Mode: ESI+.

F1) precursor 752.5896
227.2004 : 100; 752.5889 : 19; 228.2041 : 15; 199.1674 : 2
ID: [M+NH4]+ of C40H78O11; probably CCCCCCCCCCCC(=O)OCCOCCOCCOCCOCCOCCOCCOCCOC(=O)CCCCCCCCCCC or a near isomer. Class: Glycerolipids. tR 436 s.
Assigned peaks: 227.2004: C14H27O2+; 752.5889: C40H82NO11+ (precursor)
Ranked candidates for C40H78O11 [M+NH4]+: 79% CCCCCCCCCCCC(=O)OCCOCCOCCOCCOCCOCCOCCOCCOC(=O)CCCCCCCCCCC; 21% other

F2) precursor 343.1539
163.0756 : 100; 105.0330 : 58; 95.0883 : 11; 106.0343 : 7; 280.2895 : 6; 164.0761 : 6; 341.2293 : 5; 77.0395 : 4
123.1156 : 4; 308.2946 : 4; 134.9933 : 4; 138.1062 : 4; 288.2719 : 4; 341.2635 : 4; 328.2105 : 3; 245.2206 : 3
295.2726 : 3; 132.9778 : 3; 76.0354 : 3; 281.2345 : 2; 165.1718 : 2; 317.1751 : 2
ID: Tentatively Di(propylene glycol) dibenzoate, CC(COCC(C)OC(=O)c1ccccc1)OC(=O)c1ccccc1 (C20H22O5, [M+H]+). Class: Benzene and substituted derivatives. This scan alone may not settle the call. tR 276 s.
Assigned peaks: 105.0330: C7H5O+; 123.1156: C9H15+; 163.0756: C10H11O2+
Ranked candidates for C20H22O5 [M+H]+: 57% Di(propylene glycol) dibenzoate, CC(COCC(C)OC(=O)c1ccccc1)OC(=O)c1ccccc1; 10% 2-(2-benzoyloxypropoxy)propyl benzoate, CC(COC(=O)c1ccccc1)OCC(C)OC(=O)c1ccccc1; 9% 3-(3-benzoyloxypropoxy)propyl benzoate, O=C(OCCCOCCCOC(=O)c1ccccc1)c1ccccc1; 8% 2-(1-benzoyloxypropan-2-yloxy)propyl benzoate, CC(COC(=O)c1ccccc1)OC(C)COC(=O)c1ccccc1; 16% other

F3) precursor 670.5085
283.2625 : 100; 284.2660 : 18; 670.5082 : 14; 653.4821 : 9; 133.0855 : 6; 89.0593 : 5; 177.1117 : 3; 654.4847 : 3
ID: [M+NH4]+ of C34H68O11; probably CCCCCCCCCCCCCCCC(=O)OCCOCCOCCOCCOCCOCCOCCOCCOCCO or a near isomer. Class: Fatty Acyls. tR 329 s.
Assigned peaks: 89.0593: C4H9O2+; 133.0855: C6H13O3+; 283.2625: C18H35O2+; 653.4821: C34H69O11+; 670.5082: C34H72NO11+ (precursor)
Ranked candidates for C34H68O11 [M+NH4]+: 71% CCCCCCCCCCCCCCCC(=O)OCCOCCOCCOCCOCCOCCOCCOCCOCCO; 29% other

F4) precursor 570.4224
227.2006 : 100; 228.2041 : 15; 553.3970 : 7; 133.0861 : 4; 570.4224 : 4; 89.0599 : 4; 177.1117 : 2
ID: [M+NH4]+ of C28H56O10; probably CCCCCCCCCCCC(=O)OCCOCCOCCOCCOCCOCCOCCOCCO or a near isomer. Class: Fatty Acyls. tR 258 s.
Assigned peaks: 89.0599: C4H9O2+; 133.0861: C6H13O3+; 227.2006: C14H27O2+; 570.4224: C28H60NO10+ (precursor)
Ranked candidates for C28H56O10 [M+NH4]+: 76% CCCCCCCCCCCC(=O)OCCOCCOCCOCCOCCOCCOCCOCCO; 24% other

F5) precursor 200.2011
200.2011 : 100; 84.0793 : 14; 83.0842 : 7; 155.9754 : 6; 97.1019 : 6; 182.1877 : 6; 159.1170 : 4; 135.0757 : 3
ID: Ion formula C12H26NO+; adduct and structure open. This scan alone may not settle the call. tR 315 s.

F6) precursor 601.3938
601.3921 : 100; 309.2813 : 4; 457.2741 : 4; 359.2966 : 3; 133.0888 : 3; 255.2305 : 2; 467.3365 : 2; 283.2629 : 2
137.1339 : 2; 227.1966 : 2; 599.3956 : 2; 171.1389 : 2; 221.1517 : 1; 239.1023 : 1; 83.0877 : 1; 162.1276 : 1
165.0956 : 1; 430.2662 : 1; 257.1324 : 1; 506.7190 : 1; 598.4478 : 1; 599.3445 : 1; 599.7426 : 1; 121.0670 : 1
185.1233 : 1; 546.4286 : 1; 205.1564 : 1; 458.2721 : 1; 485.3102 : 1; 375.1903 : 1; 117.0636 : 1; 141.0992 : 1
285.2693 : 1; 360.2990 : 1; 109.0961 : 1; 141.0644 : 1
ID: Tentative composition C36H57O5S+. This scan alone may not settle the call. tR 314 s.

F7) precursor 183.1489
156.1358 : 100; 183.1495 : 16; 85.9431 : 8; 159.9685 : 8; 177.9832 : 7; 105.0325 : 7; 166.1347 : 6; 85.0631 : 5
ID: Ion formula C10H19N2O+; adduct and structure open. This scan alone may not settle the call. Much of the strong signal is not assigned to this ion. tR 226 s.

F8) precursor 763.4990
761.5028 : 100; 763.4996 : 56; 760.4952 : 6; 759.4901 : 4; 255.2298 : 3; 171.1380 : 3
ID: [M+Na]+ of C38H74O13; a weak lead is CCCCCCCCCCCCCCCCCC(=O)OCCOCCOCCOCCOCCOCCOCCOCCOCCOCC(=O)O or something close to it. The selected precursor is its M+2 isotope peak. tR 366 s.

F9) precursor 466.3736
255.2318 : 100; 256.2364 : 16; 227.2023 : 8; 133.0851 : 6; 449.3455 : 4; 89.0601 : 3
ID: [M+NH4]+ of C24H48O7; a weak lead is CCCCCCCCCCCCCC(=O)OCCOCCOCCOCCOCCO or something close to it. Class: Fatty Acyls. tR 308 s.
Assigned peaks: 255.2318: C16H31O2+
Ranked candidates for C24H48O7 [M+NH4]+: 66% CCCCCCCCCCCCCC(=O)OCCOCCOCCOCCOCCO; 34% other

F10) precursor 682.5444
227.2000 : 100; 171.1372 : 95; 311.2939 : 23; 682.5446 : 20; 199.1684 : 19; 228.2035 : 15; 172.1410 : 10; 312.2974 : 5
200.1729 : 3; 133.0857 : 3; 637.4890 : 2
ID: Tentative composition C36H76NO10+. This scan alone may not settle the call. tR 374 s.
Assigned peaks: 171.1372: C10H19O2+; 199.1684: C12H23O2+; 227.2000: C14H27O2+; 311.2939: C20H39O2+; 682.5446: C36H76NO10+ (precursor)
Ranked candidates for C36H72O10 [M+NH4]+: 29% CCCCCCCCCCCCCCCCCC(=O)OCCOCCOCCOCCOCCOCCOCCOCCOCC; 71% other

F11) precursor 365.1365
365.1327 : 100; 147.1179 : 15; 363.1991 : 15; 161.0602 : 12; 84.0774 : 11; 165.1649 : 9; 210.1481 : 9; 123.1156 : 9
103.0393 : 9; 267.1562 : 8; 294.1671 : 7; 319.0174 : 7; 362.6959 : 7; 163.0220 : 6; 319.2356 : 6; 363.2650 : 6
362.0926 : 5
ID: Tentative composition C20H22NaO5+. Another ion of the same compound would help confirm this. tR 277 s.

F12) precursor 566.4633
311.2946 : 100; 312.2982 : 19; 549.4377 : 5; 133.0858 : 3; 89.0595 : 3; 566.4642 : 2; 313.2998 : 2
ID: [M+NH4]+ of C30H60O8; probably CCCCCCCCCCCCCCCCCC(=O)OCCOCCOCCOCCOCCOCCO or a near isomer. Class: Fatty Acyls. tR 385 s.
Assigned peaks: 311.2946: C20H39O2+; 549.4377: C30H61O8+; 566.4642: C30H64NO8+ (precursor)
Ranked candidates for C30H60O8 [M+NH4]+: 72% CCCCCCCCCCCCCCCCCC(=O)OCCOCCOCCOCCOCCOCCO; 28% other

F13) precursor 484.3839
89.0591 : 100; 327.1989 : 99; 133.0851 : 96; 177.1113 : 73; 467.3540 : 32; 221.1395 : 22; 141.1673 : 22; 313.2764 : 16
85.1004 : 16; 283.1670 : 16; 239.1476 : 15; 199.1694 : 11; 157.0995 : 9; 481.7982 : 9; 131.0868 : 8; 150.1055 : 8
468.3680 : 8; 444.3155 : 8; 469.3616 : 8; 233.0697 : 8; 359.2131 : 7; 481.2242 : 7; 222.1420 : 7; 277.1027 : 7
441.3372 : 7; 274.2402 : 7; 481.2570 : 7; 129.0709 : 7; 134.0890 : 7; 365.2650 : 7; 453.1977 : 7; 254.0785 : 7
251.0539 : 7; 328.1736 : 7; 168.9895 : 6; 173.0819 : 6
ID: Tentative composition C24H54NO8+. tR 232 s.
Assigned peaks: 85.1004: C6H13+; 89.0591: C4H9O2+; 133.0851: C6H13O3+; 177.1113: C8H17O4+; 199.1694: C12H23O2+; 221.1395: C13H19NO2+•; 239.1476: C10H23O6+; 327.1989: C14H31O8+; 467.3540: C24H51O8+

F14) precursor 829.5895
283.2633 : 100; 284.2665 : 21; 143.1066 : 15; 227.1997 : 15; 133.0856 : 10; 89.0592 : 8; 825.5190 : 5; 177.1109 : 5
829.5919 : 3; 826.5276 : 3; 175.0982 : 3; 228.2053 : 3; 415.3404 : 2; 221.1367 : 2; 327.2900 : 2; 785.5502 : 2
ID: [M+H]+ of C42H84O15; a weak lead is CCCCCCCCCCCCCCCC(=O)OCCOCCOCCOCCOCCOCCOCCOCCOCCOCCOCCOCCOCCO or something close to it. This scan alone may not settle the call. tR 321 s.
Assigned peaks: 89.0592: C4H9O2+; 133.0856: C6H13O3+; 143.1066: C8H15O2+; 177.1109: C8H17O4+; 227.1997: C14H27O2+; 283.2633: C18H35O2+; 829.5919: C42H85O15+ (precursor)
Ranked candidates for C42H84O15 [M+H]+: 60% CCCCCCCCCCCCCCCC(=O)OCCOCCOCCOCCOCCOCCOCCOCCOCCOCCOCCOCCOCCO; 40% other

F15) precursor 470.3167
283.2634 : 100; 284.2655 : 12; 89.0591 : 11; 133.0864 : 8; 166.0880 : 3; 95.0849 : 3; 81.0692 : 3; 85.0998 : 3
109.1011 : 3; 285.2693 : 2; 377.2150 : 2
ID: Small ions: 133.0864 C6H13O3+, 89.0591 C4H9O2+. tR 315 s.

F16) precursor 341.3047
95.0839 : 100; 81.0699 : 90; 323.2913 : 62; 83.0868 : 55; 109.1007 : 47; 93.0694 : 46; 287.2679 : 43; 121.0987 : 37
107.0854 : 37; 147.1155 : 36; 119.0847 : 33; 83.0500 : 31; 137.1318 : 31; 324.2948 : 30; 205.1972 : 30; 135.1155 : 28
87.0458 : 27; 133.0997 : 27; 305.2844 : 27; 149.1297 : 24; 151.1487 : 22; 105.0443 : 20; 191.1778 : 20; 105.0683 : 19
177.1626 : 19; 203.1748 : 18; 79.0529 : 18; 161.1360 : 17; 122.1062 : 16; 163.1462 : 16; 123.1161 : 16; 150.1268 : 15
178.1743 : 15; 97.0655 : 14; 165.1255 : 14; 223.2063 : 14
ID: Ion formula C21H41O3+; adduct and structure open. tR 303 s.

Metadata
Organism or sample type: Homo sapiens
Acquired on: maXis
Extract: 90% ethanol-water
Material: feces (swab extract)
Dataset: AMG Veg 500 09222016
Keywords: fecal, American Gut, plant eaters
